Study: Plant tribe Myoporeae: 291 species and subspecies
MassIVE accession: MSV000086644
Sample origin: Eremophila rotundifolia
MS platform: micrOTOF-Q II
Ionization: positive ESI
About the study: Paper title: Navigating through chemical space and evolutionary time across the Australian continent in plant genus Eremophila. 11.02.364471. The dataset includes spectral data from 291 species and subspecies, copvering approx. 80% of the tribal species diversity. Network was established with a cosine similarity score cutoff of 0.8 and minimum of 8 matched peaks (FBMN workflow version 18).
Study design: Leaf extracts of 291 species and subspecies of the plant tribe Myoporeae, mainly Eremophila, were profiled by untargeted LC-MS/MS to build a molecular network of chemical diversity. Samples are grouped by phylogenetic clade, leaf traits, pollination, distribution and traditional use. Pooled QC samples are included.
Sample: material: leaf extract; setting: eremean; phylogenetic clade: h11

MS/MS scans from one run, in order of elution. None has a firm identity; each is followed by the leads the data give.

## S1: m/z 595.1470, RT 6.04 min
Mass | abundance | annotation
287.054 | 100 | C15H11O6+
288.059 | 11 | 
129.054 | 10 | C6H9O3+
85.029 | 9 | C4H5O2+
147.066 | 8 | C6H11O4+
289.062 | 3 | 
71.048 | 3 | 
145.046 | 3 | 
449.127 | 3 | 
440.409 | 2 | 
127.041 | 2 | 
288.230 | 2 | 
-> Tentatively Tiliroside, O=C(C=Cc1ccc(O)cc1)OCC1OC(Oc2c(-c3ccc(O)cc3)oc3cc(O)cc(O)c3c2=O)C(O)C(O)C1O or a related isomer (C30H26O13, [M+H]+). Class: Flavonoids. (p = 0.66).
Chance of each structure for C30H26O13 [M+H]+: Tiliroside, O=C(C=Cc1ccc(O)cc1)OCC1OC(Oc2c(-c3ccc(O)cc3)oc3cc(O)cc(O)c3c2=O)C(O)C(O)C1O (0.38) | none of these (0.62)

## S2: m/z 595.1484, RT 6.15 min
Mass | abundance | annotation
287.055 | 100 | C15H11O6+
288.056 | 16 | 
85.028 | 10 | C4H5O2+
129.053 | 8 | C6H9O3+
147.064 | 4 | C6H11O4+
71.049 | 4 | 
449.104 | 4 | 
289.055 | 2 | 
145.049 | 1 | 
-> Tentatively Tiliroside, O=C(C=Cc1ccc(O)cc1)OCC1OC(Oc2c(-c3ccc(O)cc3)oc3cc(O)cc(O)c3c2=O)C(O)C(O)C1O or a related isomer (C30H26O13, [M+H]+). Class: Flavonoids. (p = 0.66).
Chance of each structure for C30H26O13 [M+H]+: Tiliroside, O=C(C=Cc1ccc(O)cc1)OCC1OC(Oc2c(-c3ccc(O)cc3)oc3cc(O)cc(O)c3c2=O)C(O)C(O)C1O (0.38) | none of these (0.62)

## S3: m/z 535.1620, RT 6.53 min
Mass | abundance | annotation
177.055 | 100 | C10H9O3+
179.066 | 14 | 
178.060 | 10 | 
339.114 | 10 | 
195.066 | 8 | C10H11O4+
321.095 | 6 | C16H17O7+
137.060 | 4 | 
153.093 | 3 | 
151.103 | 3 | 
346.187 | 3 | 
167.081 | 3 | 
322.291 | 3 | 
323.178 | 3 | 
340.101 | 3 | 
519.171 | 3 | 
193.077 | 2 | 
234.073 | 2 | 
-> Likely formula C22H30O15 ([M+H]+, ion C22H31O15+). (p = 0.80).
Chance of each structure for C22H30O15 [M+H]+: COc1ccc(C=CC(=O)OCC2OC(OCC(O)C(O)C(O)C(O)C(=O)O)C(O)C(O)C2O)cc1O (in silico) (0.13) | none of these (0.87)

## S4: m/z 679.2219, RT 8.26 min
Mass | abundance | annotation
177.055 | 100 | C10H9O3+
311.134 | 22 | C12H23O9+
137.061 | 15 | C8H9O2+
178.059 | 15 | 
339.117 | 12 | C27H15+
161.058 | 8 | C10H9O2+
323.128 | 8 | C20H19O4+
291.095 | 7 | 
419.128 | 6 | 
145.030 | 6 | 
312.126 | 6 | 
283.218 | 5 | 
-> Tentative composition C32H39O16+. Class: Cinnamic acids and derivatives. (p = 0.78)

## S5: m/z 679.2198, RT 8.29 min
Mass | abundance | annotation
177.056 | 100 | C10H9O3+
137.059 | 34 | C8H9O2+
311.129 | 24 | C19H19O4+
178.056 | 13 | 
323.128 | 11 | C20H19O4+
321.096 | 11 | C16H17O7+
339.114 | 8 | C27H15+
145.034 | 7 | 
342.136 | 7 | 
162.057 | 6 | 
175.079 | 6 | 
291.122 | 6 | C16H19O5+
301.200 | 6 | C16H29O5+
341.168 | 6 | 
177.125 | 6 | 
312.142 | 5 | 
469.137 | 5 | C21H25O12+
199.082 | 5 | C6H15O7+
-> Tentative composition C32H39O16+. Class: Cinnamic acids and derivatives. (p = 0.78)

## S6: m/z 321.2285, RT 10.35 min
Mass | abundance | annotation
91.055 | 100 | C7H7+
303.231 | 93 | 
133.102 | 90 | C10H13+
95.085 | 88 | C7H11+
105.070 | 51 | C8H9+
147.118 | 49 | C11H15+
119.086 | 45 | C9H11+
159.115 | 38 | C12H15+
161.135 | 31 | 
215.142 | 27 | 
121.102 | 27 | 
153.127 | 25 | C10H17O+
135.116 | 25 | C10H15+
81.070 | 25 | C6H9+
69.069 | 24 | C5H9+
107.085 | 24 | C8H11+
304.234 | 20 | 
109.103 | 19 | C8H13+
209.150 | 19 | 
145.100 | 19 | C11H13+
149.133 | 18 | C11H17+
175.148 | 18 | C13H19+
257.227 | 17 | 
83.086 | 16 | C6H11+
93.069 | 15 | C7H9+
207.139 | 15 | C13H19O2+
123.115 | 15 | C9H15+
187.146 | 14 | C14H19+
191.143 | 14 | C13H19O+
201.165 | 13 | C15H21+
245.188 | 13 | 
189.126 | 12 | C13H17O+
141.088 | 12 | 
177.158 | 12 | 
275.240 | 11 | 
154.130 | 11 | 
-> Tentative composition C16H33O6+. The call may need more than this one scan. (p = 0.59)

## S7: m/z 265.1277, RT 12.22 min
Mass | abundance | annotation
95.048 | 100 | C6H7O+
99.043 | 65 | C5H7O2+
83.049 | 35 | C5H7O+
123.043 | 28 | C7H7O2+
67.053 | 24 | C5H7+
85.064 | 15 | C5H9O+
81.070 | 14 | C6H9+
137.061 | 12 | C8H9O2+
71.050 | 12 | C4H7O+
109.064 | 11 | C7H9O+
165.053 | 9 | C9H9O3+
163.069 | 8 | 
105.066 | 8 | 
155.072 | 8 | 
119.086 | 8 | C9H11+
143.078 | 8 | 
135.077 | 8 | 
121.063 | 7 | C8H9O+
166.062 | 7 | 
83.089 | 6 | 
79.062 | 6 | 
96.049 | 6 | 
111.007 | 5 | C5H3O3+
-> Tentative composition C11H21O7+. (p = 0.81)

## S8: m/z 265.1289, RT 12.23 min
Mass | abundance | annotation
95.048 | 100 | C6H7O+
99.044 | 68 | C5H7O2+
123.044 | 44 | C7H7O2+
83.050 | 38 | C5H7O+
155.071 | 36 | C8H11O3+
67.053 | 31 | C5H7+
109.063 | 30 | C7H9O+
137.059 | 27 | C8H9O2+
119.086 | 18 | C9H11+
165.057 | 16 | 
85.064 | 15 | C5H9O+
81.071 | 14 | C6H9+
107.084 | 14 | C8H11+
124.051 | 13 | 
183.066 | 11 | C9H11O4+ (C2H10O3 lost)
71.049 | 11 | C4H7O+
147.044 | 11 | C9H7O2+
96.057 | 9 | 
159.112 | 8 | 
163.068 | 8 | 
121.101 | 7 | 
145.064 | 7 | C10H9O+
84.052 | 6 | 
65.038 | 6 | C5H5+
123.105 | 6 | 
138.057 | 5 | 
159.089 | 5 | 
173.130 | 5 | 
145.103 | 5 | 
-> Tentative composition C11H21O7+. (p = 0.81)

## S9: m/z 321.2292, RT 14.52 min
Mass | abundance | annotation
133.101 | 100 | C10H13+
93.070 | 83 | C7H9+
95.084 | 58 | C7H11+
135.116 | 52 | C10H15+
147.117 | 46 | C11H15+
303.236 | 40 | 
161.130 | 34 | 
109.101 | 33 | C8H13+
149.132 | 28 | C11H17+
121.101 | 27 | 
81.070 | 26 | C6H9+
119.088 | 23 | 
209.157 | 21 | 
145.100 | 21 | C11H13+
177.168 | 21 | 
69.071 | 20 | C5H9+
91.054 | 20 | C7H7+
259.241 | 19 | 
189.162 | 18 | C14H21+
191.139 | 18 | 
83.086 | 18 | C6H11+
107.086 | 17 | C8H11+
105.068 | 17 | 
163.148 | 17 | C12H19+
175.144 | 14 | 
159.114 | 13 | 
203.183 | 13 | 
193.125 | 13 | 
275.237 | 11 | 
131.084 | 11 | C10H11+
195.140 | 11 | 
179.104 | 11 | 
277.251 | 11 | 
153.126 | 10 | C10H17O+
195.170 | 10 | 
99.082 | 10 | 
-> Tentative composition C16H33O6+. The call may need more than this one scan. (p = 0.58)

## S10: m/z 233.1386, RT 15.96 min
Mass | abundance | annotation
95.049 | 100 | C6H7O+
83.048 | 69 | C5H7O+
135.078 | 52 | 
67.054 | 34 | C5H7+
109.065 | 34 | C7H9O+
81.032 | 28 | C5H5O+
105.069 | 22 | C8H9+
91.053 | 22 | C7H7+
81.071 | 20 | C6H9+
93.069 | 14 | C7H9+
123.119 | 14 | 
117.070 | 13 | C9H9+
131.083 | 13 | C10H11+
96.052 | 11 | 
107.085 | 11 | C8H11+
79.055 | 10 | C6H7+
136.083 | 9 | 
123.079 | 7 | C8H11O+
121.108 | 6 | 
167.082 | 6 | 
84.060 | 6 | 
110.065 | 5 | 
111.072 | 5 | 
215.157 | 5 | 
147.120 | 5 | 
-> Tentative composition C11H21O5+. (p = 0.68)

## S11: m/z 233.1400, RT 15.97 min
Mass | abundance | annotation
95.048 | 100 | C6H7O+
83.050 | 57 | C5H7O+
135.081 | 47 | C9H11O+ (C2H10O4 lost)
67.054 | 39 | C5H7+
109.065 | 38 | C7H9O+
81.033 | 27 | C5H5O+
105.067 | 27 | 
81.070 | 19 | C6H9+
91.053 | 19 | C7H7+
117.070 | 15 | C9H9+
136.084 | 14 | 
79.054 | 12 | C6H7+
107.085 | 12 | C8H11+
119.081 | 9 | 
111.082 | 8 | C7H11O+
123.113 | 8 | 
133.100 | 8 | C10H13+
93.068 | 7 | C7H9+
96.052 | 7 | 
131.083 | 6 | 
121.075 | 5 | 
69.070 | 5 | C5H9+
109.100 | 5 | C8H13+
147.113 | 5 | 
123.079 | 4 | C8H11O+
129.070 | 4 | C10H9+
121.101 | 4 | 
145.099 | 4 | 
165.085 | 4 | 
107.044 | 4 | 
173.097 | 4 | 
110.065 | 4 | 
157.102 | 4 | 
69.038 | 4 | 
187.147 | 4 | 
159.085 | 4 | 
-> Tentative composition C11H21O5+. (p = 0.68)
